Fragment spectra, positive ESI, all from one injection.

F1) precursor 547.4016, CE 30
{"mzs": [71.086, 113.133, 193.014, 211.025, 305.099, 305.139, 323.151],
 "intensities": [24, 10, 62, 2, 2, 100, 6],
 "label": ["C5H11+", "C8H17+", "C9H5O5+", "", "", "C17H21O5+", "C17H23O6+"]}
ID: Ion C33H55O6+, likely [M+H]+ of C33H54O6; structure open. Likely class: Benzene and substituted derivatives. Observed at 318 s.
Possible structures for C33H54O6 [M+H]+ (probability): Tris(2-ethylhexyl)trimellitate, CCCCC(CC)COC(=O)c1ccc(C(=O)OCC(CC)CCCC)c(C(=O)OCC(CC)CCCC)c1 (0.30); tris(6-methylheptyl) benzene-1,2,4-tricarboxylate, CC(C)CCCCCOC(=O)c1ccc(C(=O)OCCCCCC(C)C)c(C(=O)OCCCCCC(C)C)c1 (0.12); trioctyl benzene-1,2,4-tricarboxylate, CCCCCCCCOC(=O)c1ccc(C(=O)OCCCCCCCC)c(C(=O)OCCCCCCCC)c1 (0.11); tris(2-ethylhexyl) benzene-1,2,3-tricarboxylate, CCCCC(CC)COC(=O)c1cccc(C(=O)OCC(CC)CCCC)c1C(=O)OCC(CC)CCCC (0.04); tris(6-methylheptyl) benzene-1,2,3-tricarboxylate, CC(C)CCCCCOC(=O)c1cccc(C(=O)OCCCCCC(C)C)c1C(=O)OCCCCCC(C)C (0.04); none of these (0.39)

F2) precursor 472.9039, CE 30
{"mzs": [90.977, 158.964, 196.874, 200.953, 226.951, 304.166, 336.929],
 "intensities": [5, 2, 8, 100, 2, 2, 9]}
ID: Likely inorganic or metal-containing ion. Observed at 765 s.

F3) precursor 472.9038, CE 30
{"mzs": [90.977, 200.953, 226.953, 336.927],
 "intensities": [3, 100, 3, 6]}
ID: Likely inorganic or metal-containing ion. This scan alone may not settle the call. Observed at 652 s.

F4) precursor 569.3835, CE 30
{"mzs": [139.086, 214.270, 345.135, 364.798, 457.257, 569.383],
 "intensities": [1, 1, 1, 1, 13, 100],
 "label": ["", "", "", "", "C25H38NaO6+", "C33H54NaO6+ (precursor)"]}
ID: [M+Na]+ of C33H54O6; a weak lead is Tris(2-ethylhexyl)trimellitate, CCCCC(CC)COC(=O)c1ccc(C(=O)OCC(CC)CCCC)c(C(=O)OCC(CC)CCCC)c1 or something close to it. Likely class: Benzene and substituted derivatives. Observed at 320 s.
Possible structures for C33H54O6 [M+Na]+ (probability): Tris(2-ethylhexyl)trimellitate, CCCCC(CC)COC(=O)c1ccc(C(=O)OCC(CC)CCCC)c(C(=O)OCC(CC)CCCC)c1 (0.65); trioctyl benzene-1,2,4-tricarboxylate, CCCCCCCCOC(=O)c1ccc(C(=O)OCCCCCCCC)c(C(=O)OCCCCCCCC)c1 (0.06); trioctan-2-yl benzene-1,2,4-tricarboxylate, CCCCCCC(C)OC(=O)c1ccc(C(=O)OC(C)CCCCCC)c(C(=O)OC(C)CCCCCC)c1 (0.04); none of these (0.25)

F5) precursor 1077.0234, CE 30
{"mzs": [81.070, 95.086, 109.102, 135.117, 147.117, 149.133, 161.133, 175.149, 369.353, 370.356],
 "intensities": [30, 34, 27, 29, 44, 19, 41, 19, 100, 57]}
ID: By mass alone: 161.133 C12H17+, 149.133 C11H17+, 147.117 C11H15+, 135.117 C10H15+, 109.102 C8H13+, 95.086 C7H11+, 81.070 C6H9+. Observed at 711 s.

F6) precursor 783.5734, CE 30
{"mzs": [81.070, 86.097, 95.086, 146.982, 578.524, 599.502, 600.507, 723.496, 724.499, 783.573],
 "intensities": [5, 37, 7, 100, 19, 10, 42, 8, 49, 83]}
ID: Probably PC 34:1, C42H82NO8P, as [M+Na]+. What was isolated is the M+1 isotope of that ion. Observed at 337 s.

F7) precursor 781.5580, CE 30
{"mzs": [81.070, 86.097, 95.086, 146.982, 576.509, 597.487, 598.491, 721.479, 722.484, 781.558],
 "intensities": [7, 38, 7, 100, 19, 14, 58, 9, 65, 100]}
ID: Lipid PC 34:2 (C42H80NO8P, [M+Na]+); chains and positions are not fixed. What was isolated is the M+1 isotope of that ion. Observed at 307 s.

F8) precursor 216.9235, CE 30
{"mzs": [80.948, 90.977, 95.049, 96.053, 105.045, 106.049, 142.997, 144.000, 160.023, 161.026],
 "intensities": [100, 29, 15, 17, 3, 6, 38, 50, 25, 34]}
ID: Reads as salt cluster ion (C2O2ClF3Na3+). The spectrum may be mixed. Observed at 649 s.

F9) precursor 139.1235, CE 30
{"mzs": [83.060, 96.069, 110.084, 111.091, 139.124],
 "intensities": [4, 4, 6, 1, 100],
 "label": ["C4H7N2+", "", "", "C6H11N2+", "C8H15N2+ (precursor)"]}
ID: Ion formula C8H15N2+; adduct and structure open. Observed at 522 s.
Possible structures (probability): C4mim, CCCCn1cc[n+](C)c1 as [M]+ (0.20); 5-butan-2-yl-2-methyl-1H-imidazole, CCC(C)c1cnc(C)[nH]1 as [M+H]+ (0.09); 5-butan-2-yl-1-methylimidazole, CCC(C)c1cncn1C as [M+H]+ (0.05); none of these (0.66)

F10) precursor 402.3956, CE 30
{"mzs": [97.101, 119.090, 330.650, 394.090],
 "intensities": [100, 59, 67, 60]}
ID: Tentative composition C24H52NO3+. Observed at 198 s.

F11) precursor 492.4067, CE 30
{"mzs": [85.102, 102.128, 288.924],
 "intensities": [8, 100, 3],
 "label": ["C6H13+", "", ""]}
ID: Tentative composition C30H54NO4+. Observed at 358 s.

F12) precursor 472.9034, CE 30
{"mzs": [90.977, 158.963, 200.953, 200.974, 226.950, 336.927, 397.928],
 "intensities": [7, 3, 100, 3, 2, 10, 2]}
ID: Likely inorganic or metal-containing ion. Observed at 623 s.

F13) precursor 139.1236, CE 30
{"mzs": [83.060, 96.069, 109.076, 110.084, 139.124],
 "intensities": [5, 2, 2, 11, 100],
 "label": ["C4H7N2+", "", "C6H9N2+", "", "C8H15N2+ (precursor)"]}
ID: Ion formula C8H15N2+; adduct and structure open. Observed at 682 s.
Possible structures (probability): C4mim, CCCCn1cc[n+](C)c1 as [M]+ (0.20); 5-butan-2-yl-2-methyl-1H-imidazole, CCC(C)c1cnc(C)[nH]1 as [M+H]+ (0.09); 5-butan-2-yl-1-methylimidazole, CCC(C)c1cncn1C as [M+H]+ (0.05); none of these (0.66)

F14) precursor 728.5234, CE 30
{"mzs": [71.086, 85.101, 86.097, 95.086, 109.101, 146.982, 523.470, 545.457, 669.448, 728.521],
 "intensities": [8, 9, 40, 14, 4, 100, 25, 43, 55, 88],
 "label": ["C5H11+", "C6H13+", "C5H12N+", "C7H11+", "", "C2H5NaO4P+", "C31H64NaO4+", "C33H62NaO4+", "C35H67NaO8P+", "C38H76NNaO8P+ (precursor)"]}
ID: Ion C38H76NNaO8P+, likely [M+Na]+ of C38H76NO8P; structure open. Likely class: Glycerophospholipids. Observed at 296 s.

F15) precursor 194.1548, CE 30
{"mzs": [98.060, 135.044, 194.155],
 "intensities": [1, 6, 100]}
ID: Ion formula C12H20NO+; adduct and structure open. This scan alone may not settle the call. Observed at 768 s.

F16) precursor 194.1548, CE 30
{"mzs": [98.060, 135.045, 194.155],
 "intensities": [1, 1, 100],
 "label": ["C5H8NO+", "", "C12H20NO+ (precursor)"]}
ID: Tentative composition C12H20NO+. Observed at 714 s.

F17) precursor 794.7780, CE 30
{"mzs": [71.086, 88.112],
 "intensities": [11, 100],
 "label": ["C5H11+", "C5H14N+"]}
ID: Tentative composition C54H100NO2+. Observed at 709 s.

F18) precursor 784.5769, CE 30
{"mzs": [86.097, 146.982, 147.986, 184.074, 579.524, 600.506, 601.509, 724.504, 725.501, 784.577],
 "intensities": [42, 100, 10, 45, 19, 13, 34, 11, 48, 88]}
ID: Tentatively the lipid PC 34:1 (C42H82NO8P, [M+Na]+). What was isolated is the M+2 isotope of that ion. Observed at 339 s.

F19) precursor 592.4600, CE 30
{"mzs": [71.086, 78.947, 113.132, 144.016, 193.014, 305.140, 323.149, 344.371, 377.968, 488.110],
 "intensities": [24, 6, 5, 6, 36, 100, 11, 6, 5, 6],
 "label": ["C5H11+", "", "C8H17+", "", "C9H5O5+", "C17H21O5+", "C17H23O6+", "", "", ""]}
ID: Ion C35H62NO6+, likely [M+NH4]+ of C35H58O6; structure open. Likely class: Benzene and substituted derivatives. Observed at 318 s.
Possible structures for C35H58O6 [M+NH4]+ (probability): CC(C)CCCCCCCOC(=O)c1cc(C(=O)OCCCCCC(C)C)ccc1C(=O)OCCCCCC(C)C (0.19); CC(C)CCCCCCCOC(=O)c1ccc(C(=O)OCCCCCC(C)C)cc1C(=O)OCCCCCC(C)C (0.15); CC(C)CCCCCCCOC(=O)c1ccc(C(=O)OCCCCCC(C)C)c(C(=O)OCCCCCC(C)C)c1 (0.11); none of these (0.55)

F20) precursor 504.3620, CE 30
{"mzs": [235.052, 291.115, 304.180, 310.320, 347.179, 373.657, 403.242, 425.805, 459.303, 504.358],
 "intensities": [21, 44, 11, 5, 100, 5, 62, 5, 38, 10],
 "label": ["C12H12O3P+", "C16H20O3P+", "", "", "C20H28O3P+", "", "C24H36O3P+", "", "C28H44O3P+", "C30H51NO3P+ (precursor)"]}
ID: Tentatively bis(2,4-ditert-butylphenyl) ethyl phosphite, CCOP(Oc1ccc(C(C)(C)C)cc1C(C)(C)C)Oc1ccc(C(C)(C)C)cc1C(C)(C)C (C30H47O3P, [M+NH4]+). Observed at 225 s.
Possible structures for C30H47O3P [M+NH4]+ (probability): bis(2,4-ditert-butylphenyl) ethyl phosphite, CCOP(Oc1ccc(C(C)(C)C)cc1C(C)(C)C)Oc1ccc(C(C)(C)C)cc1C(C)(C)C (0.63); none of these (0.37)

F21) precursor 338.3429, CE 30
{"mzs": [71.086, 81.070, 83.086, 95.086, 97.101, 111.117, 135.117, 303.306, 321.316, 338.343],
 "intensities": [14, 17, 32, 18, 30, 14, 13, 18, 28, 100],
 "label": ["C5H11+", "C6H9+", "C6H11+", "C7H11+", "C7H13+", "C8H15+", "C10H15+", "C22H39+", "C22H41O+", "C22H44NO+ (precursor)"]}
ID: Ion C22H44NO+, likely [M+H]+ of C22H43NO; structure open. Observed at 225 s.

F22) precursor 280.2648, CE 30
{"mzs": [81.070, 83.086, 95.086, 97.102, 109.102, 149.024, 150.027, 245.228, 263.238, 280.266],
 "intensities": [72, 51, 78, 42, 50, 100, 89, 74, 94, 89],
 "label": ["C6H9+", "C6H11+", "C7H11+", "C7H13+", "C8H13+", "", "", "C18H29+", "C18H31O+", "C18H34NO+ (precursor)"]}
ID: Ion formula C18H34NO+; adduct and structure open. Observed at 540 s.

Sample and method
Sample origin: Homo sapiens
Mass spectrometer: Thermo Q Exactive Plus Orbitrap
Sample metadata: material: jejunum lumen supernatant; time: time point 18; method: CSH, positive mode; factor: Time point 18
Data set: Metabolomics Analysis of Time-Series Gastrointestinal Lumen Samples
